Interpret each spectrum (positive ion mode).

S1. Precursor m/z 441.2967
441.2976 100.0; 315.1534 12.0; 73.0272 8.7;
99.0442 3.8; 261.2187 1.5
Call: Ion formula probably C26H42NaO4+. Retention 9.6 min.

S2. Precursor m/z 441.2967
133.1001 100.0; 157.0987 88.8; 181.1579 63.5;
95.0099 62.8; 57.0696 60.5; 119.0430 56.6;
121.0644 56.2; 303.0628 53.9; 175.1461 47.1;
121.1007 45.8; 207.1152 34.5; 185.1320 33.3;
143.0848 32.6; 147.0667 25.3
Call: Ion C26H42NaO4+, likely [M+Na]+ of C26H42O4; structure open. Class: Benzene and substituted derivatives. This scan alone may not settle the call. Retention 9.6 min.
Candidates for C26H42O4 [M+Na]+, with the chance of each: Diisononyl phthalate, CC(C)CCCCCCOC(=O)c1ccccc1C(=O)OCCCCCCC(C)C, p=35% | bis(2-ethylheptyl) benzene-1,2-dicarboxylate, CCCCCC(CC)COC(=O)c1ccccc1C(=O)OCC(CC)CCCCC, p=6% | Bis(3,5,5-trimethylhexyl) phthalate, CC(CCOC(=O)c1ccccc1C(=O)OCCC(C)CC(C)(C)C)CC(C)(C)C, p=6% | other, p=53%
Fragment ions: 57.0696 C4H9+ | 95.0099 C3H4NaO2+ | 121.0644 C8H9O+ | 121.1007 C9H13+ | 133.1001 C10H13+ | 143.0848 C11H11+ | 181.1579 C12H21O+ | 185.1320 C14H17+

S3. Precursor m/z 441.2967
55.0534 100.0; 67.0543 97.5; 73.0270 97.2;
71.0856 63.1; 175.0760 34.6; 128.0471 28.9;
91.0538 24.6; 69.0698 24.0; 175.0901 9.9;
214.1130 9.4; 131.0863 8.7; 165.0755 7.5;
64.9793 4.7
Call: Ion C26H42NaO4+, likely [M+Na]+ of C26H42O4; structure open. Class: Benzene and substituted derivatives. This scan alone may not settle the call. Retention 9.6 min.
Candidates for C26H42O4 [M+Na]+, with the chance of each: Diisononyl phthalate, CC(C)CCCCCCOC(=O)c1ccccc1C(=O)OCCCCCCC(C)C, p=35% | bis(2-ethylheptyl) benzene-1,2-dicarboxylate, CCCCCC(CC)COC(=O)c1ccccc1C(=O)OCC(CC)CCCCC, p=6% | Bis(3,5,5-trimethylhexyl) phthalate, CC(CCOC(=O)c1ccccc1C(=O)OCCC(C)CC(C)(C)C)CC(C)(C)C, p=6% | other, p=53%
Fragment ions: 55.0534 C4H7+ | 67.0543 C5H7+ | 69.0698 C5H9+ | 71.0856 C5H11+ | 91.0538 C7H7+ | 131.0863 C10H11+ | 175.0760 C11H11O2+

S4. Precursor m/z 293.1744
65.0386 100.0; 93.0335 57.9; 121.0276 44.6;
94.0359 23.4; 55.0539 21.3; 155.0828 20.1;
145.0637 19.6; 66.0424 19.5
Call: Ion C17H25O4+, likely [M+H]+ of C17H24O4; structure open. Class: Benzene and substituted derivatives. Retention 9.6 min.
Candidates for C17H24O4 [M+H]+, with the chance of each: monoisononyl phthalate, CC(C)CCCCCCOC(=O)c1ccccc1C(=O)O, p=14% | 1-O-butyl 2-O-pentyl benzene-1,2-dicarboxylate, CCCCCOC(=O)c1ccccc1C(=O)OCCCC, p=7% | 2-nonoxycarbonylbenzoic acid, CCCCCCCCCOC(=O)c1ccccc1C(=O)O, p=4% | other, p=75%
Fragment ions: 55.0539 C4H7+ | 65.0386 C5H5+ | 93.0335 C6H5O+ | 121.0276 C7H5O2+ loss of C10H20O2

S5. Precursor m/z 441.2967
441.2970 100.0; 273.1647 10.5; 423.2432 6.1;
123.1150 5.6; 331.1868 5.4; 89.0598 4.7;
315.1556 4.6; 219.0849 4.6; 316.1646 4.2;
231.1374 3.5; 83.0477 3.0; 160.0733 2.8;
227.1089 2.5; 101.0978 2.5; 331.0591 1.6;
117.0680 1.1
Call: Ion C26H42NaO4+, likely [M+Na]+ of C26H42O4; structure open. This scan alone may not settle the call. Retention 9.6 min.
Candidates for C26H42O4 [M+Na]+, with the chance of each: Diisononyl phthalate, CC(C)CCCCCCOC(=O)c1ccccc1C(=O)OCCCCCCC(C)C, p=30% | Bis(3,5,5-trimethylhexyl) phthalate, CC(CCOC(=O)c1ccccc1C(=O)OCCC(C)CC(C)(C)C)CC(C)(C)C, p=5% | CCCCC(CC)CCOC(=O)c1ccccc1C(=O)OCC(C)CCC(C)CC, p=3% | other, p=62%
Fragment ions: 231.1374 C15H19O2+ | 315.1556 C17H24NaO4+ loss of C9H18 | 316.1646 C17H25NaO4+• | 331.1868 C18H28NaO4+ loss of C8H14 | 441.2970 C26H42NaO4+ precursor

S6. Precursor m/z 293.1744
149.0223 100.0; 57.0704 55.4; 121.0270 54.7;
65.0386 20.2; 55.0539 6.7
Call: Ion C17H25O4+, likely [M+H]+ of C17H24O4; structure open. Class: Benzene and substituted derivatives. This scan alone may not settle the call. Retention 9.6 min.
Candidates for C17H24O4 [M+H]+, with the chance of each: monoisononyl phthalate, CC(C)CCCCCCOC(=O)c1ccccc1C(=O)O, p=12% | 1-O-butyl 2-O-pentyl benzene-1,2-dicarboxylate, CCCCCOC(=O)c1ccccc1C(=O)OCCCC, p=7% | 2-nonoxycarbonylbenzoic acid, CCCCCCCCCOC(=O)c1ccccc1C(=O)O, p=4% | other, p=77%
Fragment ions: 55.0539 C4H7+ | 57.0704 C4H9+ | 65.0386 C5H5+ | 149.0223 C8H5O3+ loss of C9H20O

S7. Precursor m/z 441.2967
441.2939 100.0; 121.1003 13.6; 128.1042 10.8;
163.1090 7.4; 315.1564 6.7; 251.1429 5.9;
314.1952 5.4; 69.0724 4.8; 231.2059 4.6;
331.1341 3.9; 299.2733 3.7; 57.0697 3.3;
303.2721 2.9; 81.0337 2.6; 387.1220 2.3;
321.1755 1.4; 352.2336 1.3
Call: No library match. No formula scored well. By mass alone: 121.1003 C9H13+, 81.0337 C5H5O+, 57.0697 C4H9+. Retention 9.6 min.

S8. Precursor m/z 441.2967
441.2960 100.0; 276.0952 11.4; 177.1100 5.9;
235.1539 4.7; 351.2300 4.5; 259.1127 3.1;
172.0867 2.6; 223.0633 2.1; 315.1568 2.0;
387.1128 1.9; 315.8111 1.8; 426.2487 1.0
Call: Ion formula probably C26H42NaO4+. This scan alone may not settle the call. Retention 9.7 min.

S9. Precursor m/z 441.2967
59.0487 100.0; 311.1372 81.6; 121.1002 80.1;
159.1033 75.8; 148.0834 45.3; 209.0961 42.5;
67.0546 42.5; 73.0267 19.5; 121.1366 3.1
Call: Ion C26H42NaO4+, likely [M+Na]+ of C26H42O4; structure open. Class: Benzene and substituted derivatives. This scan alone may not settle the call. Retention 9.7 min.
Candidates for C26H42O4 [M+Na]+, with the chance of each: Diisononyl phthalate, CC(C)CCCCCCOC(=O)c1ccccc1C(=O)OCCCCCCC(C)C, p=31% | Bis(3,5,5-trimethylhexyl) phthalate, CC(CCOC(=O)c1ccccc1C(=O)OCCC(C)CC(C)(C)C)CC(C)(C)C, p=4% | bis(2-ethylheptyl) benzene-1,2-dicarboxylate, CCCCCC(CC)COC(=O)c1ccccc1C(=O)OCC(CC)CCCCC, p=3% | other, p=62%
Fragment ions: 59.0487 C3H7O+ | 67.0546 C5H7+ | 121.1002 C9H13+ | 209.0961 C15H13O+

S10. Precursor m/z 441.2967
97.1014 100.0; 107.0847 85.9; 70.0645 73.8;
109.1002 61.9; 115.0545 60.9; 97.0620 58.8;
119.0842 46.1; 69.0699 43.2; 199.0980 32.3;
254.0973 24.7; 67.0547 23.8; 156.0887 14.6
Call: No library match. Ranked ion formulas (unconfirmed): C23H41N2O6+ 0.22. By mass alone: 115.0545 C9H7+, 109.1002 C8H13+, 107.0847 C8H11+, 97.1014 C7H13+, 70.0645 C4H8N+, 69.0699 C5H9+, 67.0547 C5H7+. Commonly read as 70.0645 (proline immonium), though other structures fit. Retention 9.7 min.

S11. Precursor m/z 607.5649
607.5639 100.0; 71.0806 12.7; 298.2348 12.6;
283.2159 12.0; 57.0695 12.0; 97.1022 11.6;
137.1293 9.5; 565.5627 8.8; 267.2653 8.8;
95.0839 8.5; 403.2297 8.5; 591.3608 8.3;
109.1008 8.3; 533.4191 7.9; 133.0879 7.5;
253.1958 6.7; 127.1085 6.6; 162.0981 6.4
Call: Ion formula probably C39H75O4+. Retention 9.7 min.

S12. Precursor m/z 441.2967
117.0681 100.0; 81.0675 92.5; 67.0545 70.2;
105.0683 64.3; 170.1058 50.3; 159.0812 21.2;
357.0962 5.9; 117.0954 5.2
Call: Ion formula probably C26H42NaO4+. Retention 9.7 min.
Candidates for C26H42O4 [M+Na]+, with the chance of each: Dichotellate A, CCCCCC=CCC(C=CC=CCC=CCCCC(=O)OC)OC(=O)CC(C)C, p=26% | other, p=74%
Fragment ions: 67.0545 C5H7+ | 159.0812 C11H11O+

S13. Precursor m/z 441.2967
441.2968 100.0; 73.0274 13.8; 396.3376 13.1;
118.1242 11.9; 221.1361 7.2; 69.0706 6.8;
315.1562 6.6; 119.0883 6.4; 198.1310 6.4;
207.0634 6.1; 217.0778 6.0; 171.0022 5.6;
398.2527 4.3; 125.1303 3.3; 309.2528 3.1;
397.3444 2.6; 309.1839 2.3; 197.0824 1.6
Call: The ion is C26H42NaO4+. This scan alone may not settle the call. Retention 9.7 min.

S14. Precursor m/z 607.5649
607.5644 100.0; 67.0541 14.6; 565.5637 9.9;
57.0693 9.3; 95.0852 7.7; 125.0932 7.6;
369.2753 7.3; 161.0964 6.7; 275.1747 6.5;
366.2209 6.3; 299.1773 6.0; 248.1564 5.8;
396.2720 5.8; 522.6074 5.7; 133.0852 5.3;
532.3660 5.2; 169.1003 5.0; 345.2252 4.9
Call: Ion formula probably C39H75O4+. Retention 9.7 min.

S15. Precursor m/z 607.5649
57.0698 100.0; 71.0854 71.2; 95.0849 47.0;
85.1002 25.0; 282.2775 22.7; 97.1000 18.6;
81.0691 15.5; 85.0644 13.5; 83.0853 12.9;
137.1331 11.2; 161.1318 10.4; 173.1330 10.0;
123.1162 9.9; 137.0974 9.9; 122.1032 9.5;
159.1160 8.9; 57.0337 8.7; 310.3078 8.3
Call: Ion formula probably C39H75O4+. Retention 9.7 min.
Fragment ions: 57.0337 C3H5O+ | 57.0698 C4H9+ | 71.0854 C5H11+ | 81.0691 C6H9+ | 83.0853 C6H11+ | 85.0644 C5H9O+ | 85.1002 C6H13+ | 95.0849 C7H11+ | 123.1162 C9H15+ | 137.1331 C10H17+ | 159.1160 C12H15+ | 161.1318 C12H17+ | 173.1330 C13H17+

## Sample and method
Species: Tunicata
MS platform: 6545 Q-TOF LC/MS
Preparation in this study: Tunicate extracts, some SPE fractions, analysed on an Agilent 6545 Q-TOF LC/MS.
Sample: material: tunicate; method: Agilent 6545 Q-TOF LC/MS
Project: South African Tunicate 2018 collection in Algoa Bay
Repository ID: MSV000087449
